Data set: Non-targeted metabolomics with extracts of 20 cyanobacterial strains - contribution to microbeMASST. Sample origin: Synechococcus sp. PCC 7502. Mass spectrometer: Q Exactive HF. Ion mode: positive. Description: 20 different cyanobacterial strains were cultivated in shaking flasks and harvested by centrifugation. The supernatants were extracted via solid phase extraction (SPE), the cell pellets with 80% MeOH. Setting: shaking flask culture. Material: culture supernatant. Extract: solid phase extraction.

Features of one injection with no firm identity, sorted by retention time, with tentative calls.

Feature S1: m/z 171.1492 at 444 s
55.0550 (11%)(C4H7+ loss of C5H12N2O) 69.0704 (3%) 72.0450 (91%)(C3H6NO+ loss of C6H13N) 83.0861 (30%)(C6H11+ loss of C3H8N2O) 89.0714 (100%)(C3H9N2O+ loss of C6H10) 143.0855 (4%) 148.9770 (4%) 156.0935 (6%) 171.1493 (92%)(precursor)
-> Ion C9H19N2O+, likely [M+H]+ of C9H18N2O; structure open.
Structure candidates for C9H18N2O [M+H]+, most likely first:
- 3-Cyclohexyl-1,1-dimethylurea, CN(C)C(=O)NC1CCCCC1 (28%)
- not listed (72%)

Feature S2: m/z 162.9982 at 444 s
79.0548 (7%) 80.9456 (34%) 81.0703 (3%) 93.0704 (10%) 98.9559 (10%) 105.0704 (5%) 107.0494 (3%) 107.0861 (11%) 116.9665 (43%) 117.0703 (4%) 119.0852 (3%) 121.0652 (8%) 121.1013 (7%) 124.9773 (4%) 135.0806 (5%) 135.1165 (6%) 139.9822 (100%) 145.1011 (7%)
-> Reads as inorganic or metal-containing ion. This scan alone may not settle the call.

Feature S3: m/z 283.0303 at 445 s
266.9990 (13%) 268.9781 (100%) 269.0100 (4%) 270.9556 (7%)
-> Reads as inorganic or metal-containing ion.

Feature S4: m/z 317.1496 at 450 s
53.9186 (4%) 58.9070 (4%) 80.9596 (4%) 81.0704 (7%)(C6H9+) 85.0657 (4%)(C5H9O+) 85.8712 (4%) 93.0704 (4%)(C7H9+) 105.0697 (5%)(C8H9+) 107.0859 (7%)(C8H11+) 123.0803 (5%)(C8H11O+ loss of C9H10N2O3) 131.0849 (4%) 134.0600 (9%)(C8H8NO+ loss of C9H13NO3) 138.0908 (6%)(C8H12NO+ loss of C9H9NO3) 152.0708 (13%)(C8H10NO2+ loss of C9H11NO2) 157.1015 (6%)(C12H13+ loss of C5H8N2O4) 174.0914 (5%)(C11H12NO+ loss of C6H9NO3) 229.1339 (100%)(C14H17N2O+ loss of C3H4O3) 243.1483 (7%) 255.1503 (8%)(C16H19N2O+ loss of CH2O3) 257.1287 (50%)(C15H17N2O2+ loss of C2H4O2) 271.1121 (8%) 271.1443 (30%)(C16H19N2O2+ loss of CH2O2) 289.1540 (39%) 299.1028 (19%) 299.1397 (15%)(C17H19N2O3+ loss of H2O) 317.1465 (5%)
-> Ion C17H21N2O4+, likely [M+H]+ of C17H20N2O4; structure open. Class: Tetrapyrroles and derivatives.
Structure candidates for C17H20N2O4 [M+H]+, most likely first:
- CCC1=C(C)C(=O)NC1=Cc1[nH]c(C=O)c(CCC(=O)O)c1C (in silico) (11%)
- CCC1=C(C)C(=Cc2[nH]c(C=O)c(CCC(=O)O)c2C)NC1=O (in silico) (5%)
- not listed (84%)

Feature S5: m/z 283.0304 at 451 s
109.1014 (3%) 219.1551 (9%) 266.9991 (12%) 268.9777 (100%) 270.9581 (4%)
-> Reads as inorganic or metal-containing ion.

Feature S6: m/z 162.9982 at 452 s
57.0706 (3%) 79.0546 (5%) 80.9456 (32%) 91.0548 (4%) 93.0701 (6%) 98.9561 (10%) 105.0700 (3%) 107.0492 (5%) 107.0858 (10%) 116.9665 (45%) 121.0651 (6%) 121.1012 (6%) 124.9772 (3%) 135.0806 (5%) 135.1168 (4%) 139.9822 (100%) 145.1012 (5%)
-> Reads as inorganic or metal-containing ion. This scan alone may not settle the call.

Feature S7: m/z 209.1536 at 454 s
67.0548 (12%)(C5H7+ loss of C8H14O2) 69.0706 (12%)(C5H9+ loss of C8H12O2) 81.0703 (19%)(C6H9+ loss of C7H12O2) 88.0220 (20%) 93.0704 (17%)(C7H9+ loss of C6H12O2) 95.0497 (36%)(C6H7O+ loss of C7H14O) 95.0859 (19%)(C7H11+ loss of C6H10O2) 105.0701 (11%)(C8H9+ loss of C5H12O2) 107.0858 (27%)(C8H11+ loss of C5H10O2) 109.0650 (80%)(C7H9O+ loss of C6H12O) 109.1014 (28%)(C8H13+ loss of C5H8O2) 121.1012 (15%)(C9H13+ loss of C4H8O2) 123.0807 (19%)(C8H11O+ loss of C5H10O) 123.1168 (15%)(C9H15+ loss of C4H6O2) 131.0855 (17%)(C10H11+ loss of C3H10O2) 133.1015 (13%)(C10H13+ loss of C3H8O2) 135.0806 (32%)(C9H11O+ loss of C4H10O) 135.1168 (15%)(C10H15+ loss of C3H6O2) 147.1168 (10%)(C11H15+ loss of C2H6O2) 149.1321 (12%)(C11H17+ loss of C2H4O2) 151.1119 (11%)(C10H15O+ loss of C3H6O) 163.1477 (10%)(C12H19+ loss of CH2O2) 165.1273 (94%)(C11H17O+ loss of C2H4O) 167.9181 (10%) 185.9279 (30%) 191.1432 (26%)(C13H19O+ loss of H2O) 203.9387 (100%) 209.1535 (55%)(precursor)
-> The ion is C13H21O2+.

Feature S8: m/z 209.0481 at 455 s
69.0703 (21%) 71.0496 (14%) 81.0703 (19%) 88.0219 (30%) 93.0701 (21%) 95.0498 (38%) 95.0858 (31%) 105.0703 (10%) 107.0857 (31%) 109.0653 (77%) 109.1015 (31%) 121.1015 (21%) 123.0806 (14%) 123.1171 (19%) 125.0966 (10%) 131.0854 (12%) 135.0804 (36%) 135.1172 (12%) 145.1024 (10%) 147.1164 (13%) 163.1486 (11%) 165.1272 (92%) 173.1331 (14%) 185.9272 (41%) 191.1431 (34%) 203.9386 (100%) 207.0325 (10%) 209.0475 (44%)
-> Reads as inorganic or metal-containing ion. This scan alone may not settle the call.

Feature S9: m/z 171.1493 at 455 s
55.0549 (11%)(C4H7+ loss of C5H12N2O) 72.0450 (87%)(C3H6NO+ loss of C6H13N) 83.0861 (25%)(C6H11+ loss of C3H8N2O) 89.0714 (100%)(C3H9N2O+ loss of C6H10) 143.0855 (4%) 148.9769 (3%) 156.0933 (5%) 171.1492 (88%)(precursor)
-> Ion C9H19N2O+, likely [M+H]+ of C9H18N2O; structure open.
Structure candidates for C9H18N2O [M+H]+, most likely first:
- 3-Cyclohexyl-1,1-dimethylurea, CN(C)C(=O)NC1CCCCC1 (28%)
- not listed (72%)

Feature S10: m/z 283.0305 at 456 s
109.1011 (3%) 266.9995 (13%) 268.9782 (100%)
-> Reads as inorganic or metal-containing ion. This scan alone may not settle the call.

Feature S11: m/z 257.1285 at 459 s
67.0548 (8%)(C5H7+ loss of C10H10N2O2) 69.0706 (6%)(C5H9+ loss of C10H8N2O2) 81.0702 (8%)(C6H9+ loss of C9H8N2O2) 95.0858 (7%)(C7H11+ loss of C8H6N2O2) 129.0698 (9%)(C10H9+ loss of C5H8N2O2) 131.0854 (16%)(C10H11+ loss of C5H6N2O2) 139.8147 (7%) 140.0681 (25%) 143.0857 (11%)(C11H11+ loss of C4H6N2O2) 145.1006 (15%)(C11H13+ loss of C4H4N2O2) 157.1013 (9%)(C12H13+ loss of C3H4N2O2) 159.0804 (7%)(C11H11O+ loss of C4H6N2O) 169.1022 (8%)(C13H13+ loss of C2H4N2O2) 183.1155 (8%) 184.1110 (7%) 187.0870 (7%)(C11H11N2O+ loss of C4H6O) 187.1115 (11%)(C13H15O+ loss of C2H2N2O) 197.1323 (7%) 200.0930 (8%) 201.1383 (12%)(C13H17N2+ loss of C2O2) 212.1074 (16%)(C14H14NO+ loss of CH3NO) 213.1613 (8%) 228.0884 (13%) 229.0966 (20%) 229.1338 (88%)(C14H17N2O+ loss of CO) 239.1788 (24%) 242.1049 (25%)(C14H14N2O2+•) 257.1283 (100%)(precursor)
-> Best ion formula, uncertain: C15H17N2O2+.

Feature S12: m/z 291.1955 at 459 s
67.0548 (41%)(C5H7+) 69.0704 (25%)(C5H9+) 71.0861 (34%)(C5H11+) 79.0549 (27%)(C6H7+) 81.0705 (46%)(C6H9+) 91.0548 (24%)(C7H7+) 93.0702 (51%)(C7H9+ loss of C11H18O3) 95.0860 (30%)(C7H11+ loss of C11H16O3) 99.0809 (32%)(C6H11O+ loss of C12H16O2) 105.0702 (31%)(C8H9+ loss of C10H18O3) 107.0492 (26%)(C7H7O+ loss of C11H20O2) 107.0859 (23%)(C8H11+ loss of C10H16O3) 119.0860 (33%)(C9H11+ loss of C9H16O3) 121.0648 (25%)(C8H9O+ loss of C10H18O2) 131.0861 (26%)(C10H11+ loss of C8H16O3) 133.0646 (24%)(C9H9O+ loss of C9H18O2) 133.1013 (26%)(C10H13+ loss of C8H14O3) 145.1006 (25%) 147.1166 (38%)(C11H15+ loss of C7H12O3) 149.0958 (33%)(C10H13O+ loss of C8H14O2) 157.1013 (36%)(C12H13+ loss of C6H14O3) 161.0965 (22%)(C11H13O+ loss of C7H14O2) 171.1169 (25%)(C13H15+ loss of C5H12O3) 175.1118 (30%)(C12H15O+ loss of C6H12O2) 177.0912 (38%)(C11H13O2+ loss of C7H14O) 245.1900 (22%)(C17H25O+ loss of CH2O2) 273.1842 (52%) 291.1952 (100%)(precursor)
-> The ion is C18H27O3+.

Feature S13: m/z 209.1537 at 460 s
67.0549 (13%)(C5H7+ loss of C8H14O2) 69.0706 (13%)(C5H9+ loss of C8H12O2) 71.0494 (8%)(C4H7O+ loss of C9H14O) 79.0548 (4%)(C6H7+ loss of C7H14O2) 81.0701 (10%)(C6H9+ loss of C7H12O2) 93.0703 (14%)(C7H9+ loss of C6H12O2) 95.0495 (14%)(C6H7O+ loss of C7H14O) 95.0858 (8%)(C7H11+ loss of C6H10O2) 105.0700 (4%)(C8H9+ loss of C5H12O2) 107.0860 (16%)(C8H11+ loss of C5H10O2) 109.0651 (42%)(C7H9O+ loss of C6H12O) 109.1015 (100%)(C8H13+ loss of C5H8O2) 121.1012 (10%)(C9H13+ loss of C4H8O2) 123.0803 (5%)(C8H11O+ loss of C5H10O) 133.1008 (6%)(C10H13+ loss of C3H8O2) 135.0807 (35%)(C9H11O+ loss of C4H10O) 135.1164 (7%)(C10H15+ loss of C3H6O2) 145.1011 (4%)(C11H13+ loss of C2H8O2) 147.1167 (8%)(C11H15+ loss of C2H6O2) 149.0956 (6%)(C10H13O+ loss of C3H8O) 149.1326 (17%)(C11H17+ loss of C2H4O2) 151.1114 (11%)(C10H15O+ loss of C3H6O) 165.1271 (25%)(C11H17O+ loss of C2H4O) 173.1324 (9%)(C13H17+ loss of 2 H2O) 185.9278 (14%) 191.1426 (22%)(C13H19O+ loss of H2O) 203.9383 (36%) 209.1521 (19%)(precursor)
-> Ion C13H21O2+, likely [M+H]+ of C13H20O2; structure open.

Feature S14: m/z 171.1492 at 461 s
55.0549 (10%)(C4H7+ loss of C5H12N2O) 72.0450 (84%)(C3H6NO+ loss of C6H13N) 83.0861 (24%)(C6H11+ loss of C3H8N2O) 89.0714 (100%)(C3H9N2O+ loss of C6H10) 129.0702 (3%) 143.0854 (4%) 148.9775 (3%) 156.0935 (4%) 171.1493 (94%)(precursor)
-> Ion C9H19N2O+, likely [M+H]+ of C9H18N2O; structure open.
Structure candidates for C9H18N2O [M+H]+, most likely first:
- 3-Cyclohexyl-1,1-dimethylurea, CN(C)C(=O)NC1CCCCC1 (28%)
- not listed (72%)

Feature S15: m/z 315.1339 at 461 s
187.1117 (7%)(C13H15O+ loss of C4H4N2O3) 199.1236 (4%) 210.0910 (3%) 214.1106 (6%) 218.0109 (5%) 218.0356 (6%) 224.1074 (3%) 227.1180 (100%)(C14H15N2O+ loss of C3H4O3) 241.1337 (5%)(C15H17N2O+ loss of C2H2O3) 253.1325 (6%) 255.1129 (50%)(C15H15N2O2+ loss of C2H4O2) 269.1284 (50%)(C16H17N2O2+ loss of CH2O2) 287.1392 (76%)(C16H19N2O3+ loss of CO) 297.1233 (14%)(C17H17N2O3+ loss of H2O) 303.3397 (3%) 315.1340 (17%)(precursor)
-> Ion C17H19N2O4+, likely [M+H]+ of C17H18N2O4; structure open.
Structure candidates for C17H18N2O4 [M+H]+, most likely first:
- C=CC1=C(C)C(=O)NC1=Cc1[nH]c(C=O)c(CCC(=O)O)c1C (24%)
- C=CC1=C(C)C(=Cc2[nH]c(C=O)c(CCC(=O)O)c2C)NC1=O (6%)
- not listed (70%)

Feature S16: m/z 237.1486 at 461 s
55.9349 (14%) 69.0704 (11%)(C5H9+ loss of C9H12O3) 81.0704 (25%)(C6H9+ loss of C8H12O3) 93.0705 (15%)(C7H9+ loss of C7H12O3) 95.0491 (9%)(C6H7O+ loss of C8H14O2) 95.0862 (9%)(C7H11+ loss of C7H10O3) 99.0451 (8%)(C5H7O2+ loss of C9H14O) 99.0811 (10%)(C6H11O+ loss of C8H10O2) 107.0856 (10%)(C8H11+ loss of C6H10O3) 119.0859 (13%)(C9H11+ loss of C5H10O3) 121.0650 (12%)(C8H9O+ loss of C6H12O2) 121.1013 (13%)(C9H13+ loss of C5H8O3) 123.1167 (7%)(C9H15+ loss of C5H6O3) 131.0852 (8%)(C10H11+ loss of C4H10O3) 133.1011 (10%)(C10H13+ loss of C4H8O3) 135.0803 (12%)(C9H11O+ loss of C5H10O2) 137.0598 (9%)(C8H9O2+ loss of C6H12O) 151.0754 (8%)(C9H11O2+ loss of C5H10O) 159.1171 (38%)(C12H15+ loss of C2H6O3) 163.0754 (10%)(C10H11O2+ loss of C4H10O) 173.1329 (8%)(C13H17+ loss of CH2O2 + H2O) 177.1276 (10%)(C12H17O+ loss of C2H4O2) 181.0858 (22%)(C10H13O3+ loss of C4H8) 183.9122 (10%) 201.9237 (9%) 213.9238 (30%) 219.1372 (13%) 237.1479 (100%)(precursor)
-> Ion C14H21O3+, likely [M+H]+ of C14H20O3; structure open.

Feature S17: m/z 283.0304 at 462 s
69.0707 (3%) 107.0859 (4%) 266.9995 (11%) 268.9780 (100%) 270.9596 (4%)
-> Reads as inorganic or metal-containing ion.

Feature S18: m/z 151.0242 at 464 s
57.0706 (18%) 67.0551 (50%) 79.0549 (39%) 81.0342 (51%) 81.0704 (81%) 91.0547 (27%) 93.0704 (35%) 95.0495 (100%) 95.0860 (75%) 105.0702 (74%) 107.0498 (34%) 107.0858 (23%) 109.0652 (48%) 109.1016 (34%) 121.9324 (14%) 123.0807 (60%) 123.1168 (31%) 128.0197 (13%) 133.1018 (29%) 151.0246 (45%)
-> Low-mass fragments fit 81.0342 C5H5O+. No confident formula. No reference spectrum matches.

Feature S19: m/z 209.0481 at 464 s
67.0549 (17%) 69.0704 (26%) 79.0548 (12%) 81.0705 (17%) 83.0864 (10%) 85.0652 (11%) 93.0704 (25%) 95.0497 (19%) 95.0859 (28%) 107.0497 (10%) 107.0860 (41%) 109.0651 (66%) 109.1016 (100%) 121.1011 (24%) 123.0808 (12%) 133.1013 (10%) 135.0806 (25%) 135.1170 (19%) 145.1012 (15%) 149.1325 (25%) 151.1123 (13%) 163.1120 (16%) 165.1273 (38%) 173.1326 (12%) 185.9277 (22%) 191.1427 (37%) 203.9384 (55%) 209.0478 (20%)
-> Reads as inorganic or metal-containing ion. This scan alone may not settle the call.
